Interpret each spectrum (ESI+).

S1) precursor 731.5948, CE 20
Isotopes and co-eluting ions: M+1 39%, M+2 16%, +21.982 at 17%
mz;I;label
86.0943;6.6;C5H12N+
118.9444;1.3;
118.9590;2.6;
118.9967;1.6;
121.0278;5.2;C7H5O2+
124.9970;5.6;C4HN2O3+
139.0550;5.2;C11H7+
184.0709;100.0;C5H15NO4P+
185.0746;5.6;
186.0739;5.6;
284.8506;4.2;
317.0973;4.4;
326.8124;5.2;
445.1721;3.2;
589.3797;5.4;
601.6635;2.6;
602.2961;3.8;
615.6268;1.6;
625.4943;2.6;
655.5154;2.0;
729.4897;1.9;
731.5930;28.1;
-> The ion is C41H84N2O6P+. Likely class: Sphingolipids. This scan alone may not settle the call. (p = 0.91). RT 13.3 min.

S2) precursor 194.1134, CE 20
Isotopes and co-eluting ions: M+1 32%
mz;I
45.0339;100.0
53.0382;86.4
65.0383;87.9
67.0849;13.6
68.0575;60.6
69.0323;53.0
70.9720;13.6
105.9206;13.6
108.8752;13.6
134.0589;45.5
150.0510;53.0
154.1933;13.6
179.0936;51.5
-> Fragments with one fitting formula: 45.0339 C2H5O+. RT 13.3 min.

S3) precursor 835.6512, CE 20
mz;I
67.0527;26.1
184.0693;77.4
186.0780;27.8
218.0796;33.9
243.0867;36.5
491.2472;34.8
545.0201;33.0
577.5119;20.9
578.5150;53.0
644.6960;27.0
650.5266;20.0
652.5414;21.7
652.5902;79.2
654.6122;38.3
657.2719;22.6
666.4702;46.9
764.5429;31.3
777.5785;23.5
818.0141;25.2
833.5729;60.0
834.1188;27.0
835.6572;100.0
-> Best ion formula, uncertain: C47H93N2NaO6P+. Another ion of the same compound would help confirm this. The spectrum may be mixed. RT 13.2 min.

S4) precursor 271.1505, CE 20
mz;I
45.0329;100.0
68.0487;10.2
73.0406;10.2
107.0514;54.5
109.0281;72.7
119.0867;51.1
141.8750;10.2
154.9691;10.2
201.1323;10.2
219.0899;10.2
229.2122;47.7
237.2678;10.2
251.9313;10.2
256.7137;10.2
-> Fragments with one fitting formula: 73.0406 C2H5N2O+, 45.0329 C2H5O+. RT 13.2 min.

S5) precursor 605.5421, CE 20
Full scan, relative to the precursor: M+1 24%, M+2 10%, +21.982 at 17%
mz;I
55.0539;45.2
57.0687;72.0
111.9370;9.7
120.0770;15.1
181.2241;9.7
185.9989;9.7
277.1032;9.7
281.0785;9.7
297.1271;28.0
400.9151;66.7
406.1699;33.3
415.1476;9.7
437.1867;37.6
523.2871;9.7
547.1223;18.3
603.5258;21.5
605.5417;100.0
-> Fragments with one fitting formula: 57.0687 C4H9+, 55.0539 C4H7+. RT 13.3 min.

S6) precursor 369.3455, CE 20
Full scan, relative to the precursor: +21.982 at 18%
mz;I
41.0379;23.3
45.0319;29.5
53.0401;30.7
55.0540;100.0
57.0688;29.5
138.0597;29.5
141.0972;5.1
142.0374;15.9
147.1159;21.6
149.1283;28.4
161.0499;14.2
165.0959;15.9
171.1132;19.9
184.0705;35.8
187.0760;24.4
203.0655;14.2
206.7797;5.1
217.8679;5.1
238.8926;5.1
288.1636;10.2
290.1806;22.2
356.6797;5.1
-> Fragments with one fitting formula: 57.0688 C4H9+, 55.0540 C4H7+, 53.0401 C4H5+, 45.0319 C2H5O+, 41.0379 C3H5+. RT 13.3 min.

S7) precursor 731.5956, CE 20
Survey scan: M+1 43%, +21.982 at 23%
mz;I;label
60.0803;8.0;C3H10N+
124.9935;3.7;
144.0625;2.4;
180.0331;8.2;
184.0706;100.0;C5H15NO4P+
185.0762;7.3;
264.2634;7.1;
265.2701;6.9;
274.0866;11.4;
300.2860;3.9;
311.1296;7.3;
422.8817;9.5;
602.6045;3.7;
618.2567;2.8;
632.6171;6.0;
635.5574;7.8;
650.2105;7.4;
651.6458;10.2;
713.5671;8.0;
723.5415;3.5;
729.5891;4.1;
731.5974;30.2;C41H84N2O6P+ precursor
-> Best ion formula, uncertain: C41H84N2O6P+. (p = 0.69). RT 13.3 min.

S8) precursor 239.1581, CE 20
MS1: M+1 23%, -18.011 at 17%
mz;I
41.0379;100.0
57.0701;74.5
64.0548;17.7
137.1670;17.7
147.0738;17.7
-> Fragments with one fitting formula: 57.0701 C4H9+, 41.0379 C3H5+. RT 13.3 min.

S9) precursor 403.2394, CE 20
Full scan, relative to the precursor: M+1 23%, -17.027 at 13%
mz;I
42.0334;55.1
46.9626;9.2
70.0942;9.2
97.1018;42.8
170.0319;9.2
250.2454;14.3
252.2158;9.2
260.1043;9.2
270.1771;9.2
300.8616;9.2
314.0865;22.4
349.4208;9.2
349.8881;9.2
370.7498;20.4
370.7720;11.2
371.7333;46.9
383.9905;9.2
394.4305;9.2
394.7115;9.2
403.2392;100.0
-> Fragments with one fitting formula: 97.1018 C7H13+, 42.0334 C2H4N+. RT 13.3 min.

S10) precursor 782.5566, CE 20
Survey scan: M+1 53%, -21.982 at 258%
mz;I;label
86.0933;2.5;
104.1054;3.1;
123.1148;4.0;
124.9987;2.6;
146.9814;4.3;C2H5NaO4P+
184.0701;100.0;
185.0845;3.4;
364.8167;4.7;
396.9032;3.4;
414.8908;2.9;
437.1819;5.0;
473.7301;4.3;
501.1730;3.7;
524.1218;2.4;
577.5081;2.4;
600.4966;4.9;C36H67NNaO4+
616.2903;2.4;
625.5131;2.8;
745.3941;4.0;
774.3953;2.5;
780.5285;3.5;
782.5621;15.9;C42H82NNaO8P+ precursor
-> Best ion formula, uncertain: C42H82NNaO8P+. Another ion of the same compound would help confirm this. (p = 0.82). RT 13.2 min.

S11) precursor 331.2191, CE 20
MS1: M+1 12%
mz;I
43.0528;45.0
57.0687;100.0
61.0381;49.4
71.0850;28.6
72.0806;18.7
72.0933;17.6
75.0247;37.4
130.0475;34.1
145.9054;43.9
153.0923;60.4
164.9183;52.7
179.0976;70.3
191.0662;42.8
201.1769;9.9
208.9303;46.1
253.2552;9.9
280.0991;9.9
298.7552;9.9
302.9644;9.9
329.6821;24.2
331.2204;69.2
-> Fragments with one fitting formula: 72.0806 C4H10N+, 71.0850 C5H11+, 57.0687 C4H9+, 43.0528 C3H7+. RT 13.3 min.

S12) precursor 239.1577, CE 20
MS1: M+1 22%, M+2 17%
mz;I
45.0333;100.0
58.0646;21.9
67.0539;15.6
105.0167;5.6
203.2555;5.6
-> Fragments with one fitting formula: 58.0646 C3H8N+, 45.0333 C2H5O+. RT 13.3 min.

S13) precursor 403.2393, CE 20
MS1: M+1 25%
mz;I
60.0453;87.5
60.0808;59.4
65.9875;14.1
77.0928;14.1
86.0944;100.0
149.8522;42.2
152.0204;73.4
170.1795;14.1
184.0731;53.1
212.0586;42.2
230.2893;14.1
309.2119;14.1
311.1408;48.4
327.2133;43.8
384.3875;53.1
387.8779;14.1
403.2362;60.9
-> Fragments with one fitting formula: 86.0944 C5H12N+, 60.0808 C3H10N+, 60.0453 C2H6NO+. RT 13.3 min.

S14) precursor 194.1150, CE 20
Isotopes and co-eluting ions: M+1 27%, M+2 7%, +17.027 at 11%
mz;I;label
51.0223;90.5;C4H3+
59.0665;100.0;
121.0725;21.4;
147.1348;21.4;
166.0838;95.2;C9H12NO2+
-> Best ion formula, uncertain: C11H16NO2+. This scan alone may not settle the call. (p = 0.84). RT 13.3 min.

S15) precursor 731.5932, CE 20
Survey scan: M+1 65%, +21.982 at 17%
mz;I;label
60.0793;1.3;
64.8991;1.2;
126.0009;3.3;
136.0061;1.2;
184.0707;100.0;C5H15NO4P+
185.0706;10.3;
264.1707;1.2;
265.2808;3.2;
278.2713;1.2;
290.0794;8.4;
308.0929;5.9;
358.1475;1.2;
368.9265;1.2;
391.2724;3.5;
430.9747;1.2;
432.3331;1.2;
439.1707;4.8;
448.9541;3.6;
608.6525;2.0;
612.6046;1.6;
729.5709;5.3;
731.5967;23.4;C41H84N2O6P+ precursor
-> Best ion formula, uncertain: C41H84N2O6P+. Likely class: Sphingolipids. This scan alone may not settle the call. (p = 0.86). RT 13.3 min.

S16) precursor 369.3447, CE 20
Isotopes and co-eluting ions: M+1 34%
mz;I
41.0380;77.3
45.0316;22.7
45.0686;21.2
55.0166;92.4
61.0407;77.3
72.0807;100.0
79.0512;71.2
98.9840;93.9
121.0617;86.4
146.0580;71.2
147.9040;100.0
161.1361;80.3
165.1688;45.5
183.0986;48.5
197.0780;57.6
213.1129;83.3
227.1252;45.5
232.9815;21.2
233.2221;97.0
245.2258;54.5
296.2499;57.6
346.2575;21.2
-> Ranked ion formulas (unconfirmed): C22H45N2O2+ 0.24. Fragments with one fitting formula: 72.0807 C4H10N+, 55.0166 C3H3O+, 45.0686 C3H9+, 45.0316 C2H5O+, 41.0380 C3H5+. RT 13.3 min.

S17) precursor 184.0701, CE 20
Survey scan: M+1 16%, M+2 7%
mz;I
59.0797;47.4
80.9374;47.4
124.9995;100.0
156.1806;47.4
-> The ion is C5H15NO4P+. May be an in-source fragment. Some main peaks are unassigned, so the spectrum may be mixed. RT 13.3 min.

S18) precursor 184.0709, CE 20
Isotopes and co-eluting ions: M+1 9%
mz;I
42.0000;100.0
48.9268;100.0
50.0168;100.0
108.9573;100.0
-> Best ion formula, uncertain: C7H10N3O3+. This scan alone may not settle the call. Some main peaks are unassigned, so the spectrum may be mixed. RT 13.3 min.

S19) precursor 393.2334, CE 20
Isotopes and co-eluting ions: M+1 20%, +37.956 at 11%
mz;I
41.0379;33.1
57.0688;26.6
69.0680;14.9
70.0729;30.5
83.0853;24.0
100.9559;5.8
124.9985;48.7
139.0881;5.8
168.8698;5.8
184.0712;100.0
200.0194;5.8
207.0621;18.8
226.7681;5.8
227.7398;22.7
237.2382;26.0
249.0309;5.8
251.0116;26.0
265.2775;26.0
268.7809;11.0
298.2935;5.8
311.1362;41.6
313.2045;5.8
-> Fragments with one fitting formula: 83.0853 C6H11+, 69.0680 C5H9+, 57.0688 C4H9+, 41.0379 C3H5+. RT 13.2 min.

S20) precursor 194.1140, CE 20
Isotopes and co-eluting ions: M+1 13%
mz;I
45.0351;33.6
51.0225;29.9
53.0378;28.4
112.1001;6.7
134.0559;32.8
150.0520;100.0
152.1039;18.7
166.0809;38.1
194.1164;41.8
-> The ion is C11H16NO2+. This scan alone may not settle the call. Some main peaks are unassigned, so the spectrum may be mixed. RT 13.3 min.

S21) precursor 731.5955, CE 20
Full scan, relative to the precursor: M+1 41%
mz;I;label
64.9828;4.8;
74.8761;1.3;
136.0595;4.6;
137.1008;1.3;
184.0710;100.0;C5H15NO4P+
185.7747;1.8;
250.2502;4.9;C17H32N+
253.2699;2.9;
274.0860;6.5;
297.1247;4.6;
349.1705;4.2;
407.1522;2.4;
437.1882;1.7;
549.4846;2.2;
615.6235;6.6;
630.6061;2.7;
631.6254;4.9;
653.9480;2.8;
686.8762;4.1;
713.5665;3.1;
729.5798;2.5;
731.5962;22.9;C41H84N2O6P+ precursor
-> Best ion formula, uncertain: C41H84N2O6P+. (p = 0.63). RT 13.2 min.

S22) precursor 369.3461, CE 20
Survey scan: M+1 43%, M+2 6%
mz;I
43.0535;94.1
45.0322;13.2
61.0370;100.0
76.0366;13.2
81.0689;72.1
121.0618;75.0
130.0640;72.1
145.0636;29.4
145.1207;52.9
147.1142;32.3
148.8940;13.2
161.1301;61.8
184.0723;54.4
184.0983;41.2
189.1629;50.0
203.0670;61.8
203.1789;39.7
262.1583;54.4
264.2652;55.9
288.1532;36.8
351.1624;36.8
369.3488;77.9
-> Fragments with one fitting formula: 45.0322 C2H5O+, 43.0535 C3H7+. RT 13.2 min.

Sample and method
Sample origin: Homo sapiens
Acquired on: Bruker TIMS tof MS
Preparation in this study: Urine centrifuged, passed through 10 kDa FASP membrane (filtrate and residue collected) or left untreated, water-diluted; reversed-phase C18 LC, Bruker timsTOF/QTOF, positive mode, auto-MS/MS.
This injection: extract: FASP filtrate; material: urine; chromatography: Reversed phase; Bruker Intensity Solo 1.8 C18-2 (2.1 × 100 mm 1.8 μm 90 Å); sample source: Urine; factor: Metabolite peak Area
Title: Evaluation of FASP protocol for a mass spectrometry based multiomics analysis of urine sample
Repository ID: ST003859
